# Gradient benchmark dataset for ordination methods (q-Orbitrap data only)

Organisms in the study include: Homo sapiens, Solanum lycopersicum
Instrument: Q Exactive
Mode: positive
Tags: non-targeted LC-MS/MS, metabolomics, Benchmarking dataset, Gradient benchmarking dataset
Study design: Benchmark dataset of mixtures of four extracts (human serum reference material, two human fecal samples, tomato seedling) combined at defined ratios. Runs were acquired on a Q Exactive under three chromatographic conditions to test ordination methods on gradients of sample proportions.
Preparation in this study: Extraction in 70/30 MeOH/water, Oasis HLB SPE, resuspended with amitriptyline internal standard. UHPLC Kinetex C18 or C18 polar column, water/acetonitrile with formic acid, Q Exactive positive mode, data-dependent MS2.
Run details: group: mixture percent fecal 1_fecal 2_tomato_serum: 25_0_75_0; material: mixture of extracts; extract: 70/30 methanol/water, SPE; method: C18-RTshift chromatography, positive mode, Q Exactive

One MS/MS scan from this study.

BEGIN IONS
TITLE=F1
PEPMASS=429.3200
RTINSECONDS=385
79.054 5 C6H7+
81.070 10 C6H9+
93.070 6 C7H9+
95.085 5 C7H11+
105.070 4 C8H9+
107.086 9 C8H11+
109.101 5 C8H13+
115.036 21 C3H8NaO3+
121.065 5 C8H9O+
121.101 5
125.096 4 C8H13O+
133.101 5
135.117 5
137.060 9 C8H9O2+
145.101 5 C11H13+
147.117 5
149.096 6 C10H13O+
151.076 8 C9H11O2+
173.096 4
181.122 7 C11H17O2+
199.148 5 C15H19+
229.159 6
267.175 8
285.184 6
315.232 5
393.278 28
411.288 38
429.318 100 C22H46NaO6+ precursor
END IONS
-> Ion formula probably C22H46NaO6+. This scan alone may not settle the call. Estimated probability 0.56.
